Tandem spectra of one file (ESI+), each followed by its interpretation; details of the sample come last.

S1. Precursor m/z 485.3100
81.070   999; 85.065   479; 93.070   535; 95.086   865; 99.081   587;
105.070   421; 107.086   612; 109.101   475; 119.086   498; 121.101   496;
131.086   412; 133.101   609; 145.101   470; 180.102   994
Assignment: By mass alone: 145.101 C11H13+, 119.086 C9H11+, 109.101 C8H13+, 107.086 C8H11+, 105.070 C8H9+, 95.086 C7H11+, 93.070 C7H9+, 81.070 C6H9+. No confident formula. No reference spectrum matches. RT = 212 s

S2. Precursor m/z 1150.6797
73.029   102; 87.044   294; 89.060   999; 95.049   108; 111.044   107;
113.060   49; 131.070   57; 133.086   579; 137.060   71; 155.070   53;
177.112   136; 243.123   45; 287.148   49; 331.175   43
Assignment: By mass alone: 89.060 C4H9O2+, 87.044 C4H7O2+, 73.029 C3H5O2+. No confident formula. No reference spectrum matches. RT = 167 s

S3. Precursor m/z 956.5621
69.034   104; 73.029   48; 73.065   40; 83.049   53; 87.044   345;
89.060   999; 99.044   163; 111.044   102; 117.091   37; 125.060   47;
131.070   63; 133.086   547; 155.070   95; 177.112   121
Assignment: Tentative composition C42H86NO22+. RT = 168 s.
Structure candidates for C42H82O22 [M+NH4]+, most likely first: OCCOCCOCCOCCOCCOCCOCCOCCOCCOC1COC2C(OCCOCCOCCOCCOCCOCCOCCOCCOCCO)COC12 (in silico), p=11%; none of these, p=89%

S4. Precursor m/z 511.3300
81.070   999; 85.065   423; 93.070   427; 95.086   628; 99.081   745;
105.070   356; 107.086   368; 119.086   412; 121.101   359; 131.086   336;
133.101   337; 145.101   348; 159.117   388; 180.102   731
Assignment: By mass alone: 159.117 C12H15+, 145.101 C11H13+, 119.086 C9H11+, 107.086 C8H11+, 105.070 C8H9+, 95.086 C7H11+, 93.070 C7H9+, 81.070 C6H9+. No confident formula. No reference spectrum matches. RT = 212 s

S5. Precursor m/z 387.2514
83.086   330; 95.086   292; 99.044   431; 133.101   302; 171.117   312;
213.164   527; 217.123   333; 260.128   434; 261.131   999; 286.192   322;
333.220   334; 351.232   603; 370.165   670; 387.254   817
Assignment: Losses from the precursor: 2 H2O to 351.232, 3 H2O to 333.220. The ion is C24H35O4+. RT = 210 s

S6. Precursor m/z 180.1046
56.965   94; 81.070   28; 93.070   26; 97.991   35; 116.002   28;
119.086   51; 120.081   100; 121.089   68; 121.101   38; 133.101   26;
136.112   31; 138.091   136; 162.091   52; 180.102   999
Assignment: No confident formula. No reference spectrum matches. RT = 226 s

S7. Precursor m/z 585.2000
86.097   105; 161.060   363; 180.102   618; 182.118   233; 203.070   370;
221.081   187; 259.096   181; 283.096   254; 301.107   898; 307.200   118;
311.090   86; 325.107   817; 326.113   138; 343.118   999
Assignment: By mass alone: 86.097 C5H12N+. No confident formula. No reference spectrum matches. RT = 209 s

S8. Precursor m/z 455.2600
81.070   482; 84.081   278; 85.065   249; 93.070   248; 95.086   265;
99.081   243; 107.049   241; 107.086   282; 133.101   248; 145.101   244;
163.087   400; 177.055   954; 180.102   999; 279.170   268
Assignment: By mass alone: 145.101 C11H13+, 107.086 C8H11+, 95.086 C7H11+, 93.070 C7H9+, 84.081 C5H10N+, 81.070 C6H9+. No confident formula. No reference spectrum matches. RT = 201 s

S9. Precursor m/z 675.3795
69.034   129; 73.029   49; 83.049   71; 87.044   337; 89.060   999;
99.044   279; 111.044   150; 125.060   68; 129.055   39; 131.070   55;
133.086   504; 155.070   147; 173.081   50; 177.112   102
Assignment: Tentative composition C30H59O16+. RT = 150 s

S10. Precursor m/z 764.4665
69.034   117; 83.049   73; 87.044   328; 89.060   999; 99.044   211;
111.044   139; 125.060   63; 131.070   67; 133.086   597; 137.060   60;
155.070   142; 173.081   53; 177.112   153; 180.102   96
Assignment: By mass alone: 89.060 C4H9O2+, 87.044 C4H7O2+, 69.034 C4H5O+. No confident formula. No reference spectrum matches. RT = 155 s

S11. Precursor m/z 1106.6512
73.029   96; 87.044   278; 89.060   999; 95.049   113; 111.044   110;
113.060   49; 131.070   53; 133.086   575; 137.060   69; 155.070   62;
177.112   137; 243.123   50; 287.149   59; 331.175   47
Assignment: By mass alone: 89.060 C4H9O2+, 87.044 C4H7O2+, 73.029 C3H5O2+. No confident formula. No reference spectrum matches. RT = 165 s

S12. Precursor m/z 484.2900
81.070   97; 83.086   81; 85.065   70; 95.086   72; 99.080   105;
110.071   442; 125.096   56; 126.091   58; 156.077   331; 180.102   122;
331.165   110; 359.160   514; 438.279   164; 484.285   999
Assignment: By mass alone: 95.086 C7H11+, 83.086 C6H11+, 81.070 C6H9+. No confident formula. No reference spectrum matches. RT = 206 s

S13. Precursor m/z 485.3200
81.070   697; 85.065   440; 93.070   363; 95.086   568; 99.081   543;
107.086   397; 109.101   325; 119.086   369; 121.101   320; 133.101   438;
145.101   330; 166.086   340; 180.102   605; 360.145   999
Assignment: By mass alone: 145.101 C11H13+, 119.086 C9H11+, 109.101 C8H13+, 107.086 C8H11+, 95.086 C7H11+, 93.070 C7H9+, 81.070 C6H9+. No confident formula. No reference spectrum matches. RT = 200 s

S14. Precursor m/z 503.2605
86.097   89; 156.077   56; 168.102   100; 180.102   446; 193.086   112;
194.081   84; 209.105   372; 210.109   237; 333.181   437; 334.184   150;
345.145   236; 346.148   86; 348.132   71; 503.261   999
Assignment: By mass alone: 86.097 C5H12N+. No confident formula. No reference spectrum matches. RT = 193 s

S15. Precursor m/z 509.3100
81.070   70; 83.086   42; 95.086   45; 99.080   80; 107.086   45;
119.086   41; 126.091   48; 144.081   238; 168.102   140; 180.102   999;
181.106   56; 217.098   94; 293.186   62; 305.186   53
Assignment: By mass alone: 144.081 C10H10N+, 81.070 C6H9+. No confident formula. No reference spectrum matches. RT = 200 s

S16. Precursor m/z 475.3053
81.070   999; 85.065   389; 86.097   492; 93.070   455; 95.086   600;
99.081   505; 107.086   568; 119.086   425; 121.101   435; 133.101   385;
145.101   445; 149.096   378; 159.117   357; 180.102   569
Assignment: By mass alone: 159.117 C12H15+, 145.101 C11H13+, 119.086 C9H11+, 107.086 C8H11+, 95.086 C7H11+, 93.070 C7H9+, 86.097 C5H12N+, 81.070 C6H9+. No confident formula. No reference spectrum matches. RT = 223 s

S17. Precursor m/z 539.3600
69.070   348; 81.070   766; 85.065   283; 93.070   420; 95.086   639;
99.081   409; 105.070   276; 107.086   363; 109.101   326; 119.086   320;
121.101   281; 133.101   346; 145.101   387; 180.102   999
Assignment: By mass alone: 145.101 C11H13+, 119.086 C9H11+, 109.101 C8H13+, 107.086 C8H11+, 95.086 C7H11+, 93.070 C7H9+, 81.070 C6H9+, 69.070 C5H9+. No confident formula. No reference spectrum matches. RT = 220 s

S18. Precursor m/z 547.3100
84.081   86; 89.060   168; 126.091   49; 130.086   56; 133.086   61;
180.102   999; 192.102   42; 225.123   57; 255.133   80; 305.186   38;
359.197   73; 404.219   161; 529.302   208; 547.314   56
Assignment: Losses from the precursor: H2O to 529.302. By mass alone: 89.060 C4H9O2+, 84.081 C5H10N+. No confident formula. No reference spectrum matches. RT = 163 s

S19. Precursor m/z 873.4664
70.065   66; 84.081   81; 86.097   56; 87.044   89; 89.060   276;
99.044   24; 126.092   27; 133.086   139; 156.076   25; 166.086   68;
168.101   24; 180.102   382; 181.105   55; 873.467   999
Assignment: By mass alone: 89.060 C4H9O2+, 87.044 C4H7O2+, 86.097 C5H12N+, 84.081 C5H10N+, 70.065 C4H8N+. No confident formula. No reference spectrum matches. RT = 163 s

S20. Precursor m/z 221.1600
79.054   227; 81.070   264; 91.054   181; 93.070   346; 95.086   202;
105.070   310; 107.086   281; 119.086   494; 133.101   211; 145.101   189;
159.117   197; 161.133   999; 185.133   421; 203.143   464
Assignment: No confident formula. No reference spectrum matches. RT = 225 s

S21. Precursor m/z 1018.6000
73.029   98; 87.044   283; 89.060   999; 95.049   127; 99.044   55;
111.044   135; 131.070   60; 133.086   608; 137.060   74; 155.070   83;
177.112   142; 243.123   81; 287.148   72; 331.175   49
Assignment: C44H92NO24+; most likely C22H44O12 as [2M+NH4]+. No structure assigned. Another ion of the same compound would help confirm this. RT = 161 s

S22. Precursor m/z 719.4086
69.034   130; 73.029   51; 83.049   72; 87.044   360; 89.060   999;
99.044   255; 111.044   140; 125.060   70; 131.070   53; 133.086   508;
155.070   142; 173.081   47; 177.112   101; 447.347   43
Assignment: By mass alone: 89.060 C4H9O2+, 87.044 C4H7O2+, 73.029 C3H5O2+, 69.034 C4H5O+. No confident formula. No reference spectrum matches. RT = 154 s

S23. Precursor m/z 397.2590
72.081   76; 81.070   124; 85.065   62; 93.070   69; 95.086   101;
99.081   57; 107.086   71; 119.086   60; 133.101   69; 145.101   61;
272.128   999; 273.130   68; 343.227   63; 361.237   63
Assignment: Tentative composition C22H37O6+. Another ion of the same compound would help confirm this. RT = 217 s

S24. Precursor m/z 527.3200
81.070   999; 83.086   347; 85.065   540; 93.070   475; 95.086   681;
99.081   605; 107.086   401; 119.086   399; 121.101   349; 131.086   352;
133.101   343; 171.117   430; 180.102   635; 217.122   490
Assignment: By mass alone: 171.117 C13H15+, 131.086 C10H11+, 119.086 C9H11+, 107.086 C8H11+, 95.086 C7H11+, 93.070 C7H9+, 83.086 C6H11+, 81.070 C6H9+. No confident formula. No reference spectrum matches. RT = 221 s

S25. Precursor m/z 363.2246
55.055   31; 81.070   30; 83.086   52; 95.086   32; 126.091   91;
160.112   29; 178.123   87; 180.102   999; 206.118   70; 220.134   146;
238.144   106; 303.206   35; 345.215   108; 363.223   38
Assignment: Losses from the precursor: H2O to 345.215. By mass alone: 83.086 C6H11+. Ranked ion formulas (unconfirmed): C15H31N4O6+ 0.56. Top candidate: [M+H]+ of C15H30N4O6. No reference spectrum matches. RT = 209 s

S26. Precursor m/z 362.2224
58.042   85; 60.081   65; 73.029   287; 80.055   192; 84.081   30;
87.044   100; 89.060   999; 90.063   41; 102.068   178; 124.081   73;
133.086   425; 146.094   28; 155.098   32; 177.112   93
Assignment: By mass alone: 89.060 C4H9O2+, 87.044 C4H7O2+, 73.029 C3H5O2+, 60.081 C3H10N+. No confident formula. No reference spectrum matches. RT = 159 s

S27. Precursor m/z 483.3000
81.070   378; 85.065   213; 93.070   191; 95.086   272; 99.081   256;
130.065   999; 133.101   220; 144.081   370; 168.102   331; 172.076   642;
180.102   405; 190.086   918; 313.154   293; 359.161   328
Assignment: By mass alone: 144.081 C10H10N+, 130.065 C9H8N+, 95.086 C7H11+, 93.070 C7H9+, 81.070 C6H9+. Ranked ion formulas (unconfirmed): C32H39N2O2+ 0.10. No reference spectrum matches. RT = 219 s

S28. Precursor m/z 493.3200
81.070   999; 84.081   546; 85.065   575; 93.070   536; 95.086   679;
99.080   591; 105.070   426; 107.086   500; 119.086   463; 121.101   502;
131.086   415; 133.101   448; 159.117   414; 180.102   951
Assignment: By mass alone: 131.086 C10H11+, 119.086 C9H11+, 107.086 C8H11+, 105.070 C8H9+, 95.086 C7H11+, 93.070 C7H9+, 84.081 C5H10N+, 81.070 C6H9+. No confident formula. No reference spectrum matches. RT = 210 s

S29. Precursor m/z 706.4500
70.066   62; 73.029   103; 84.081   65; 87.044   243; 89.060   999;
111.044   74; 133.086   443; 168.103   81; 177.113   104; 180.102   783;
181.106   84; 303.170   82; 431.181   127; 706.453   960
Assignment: By mass alone: 89.060 C4H9O2+, 87.044 C4H7O2+, 84.081 C5H10N+, 73.029 C3H5O2+, 70.066 C4H8N+. Ranked ion formulas (unconfirmed): C39H64NO10+ 0.14. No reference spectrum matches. RT = 196 s

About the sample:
Acquired on: Q Exactive
Study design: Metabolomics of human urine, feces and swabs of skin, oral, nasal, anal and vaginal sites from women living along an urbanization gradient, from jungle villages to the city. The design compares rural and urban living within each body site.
Run type: blank
Method: C18 positive ESI, Q Exactive
Dataset: Amerindians UrbanizationGradient
MassIVE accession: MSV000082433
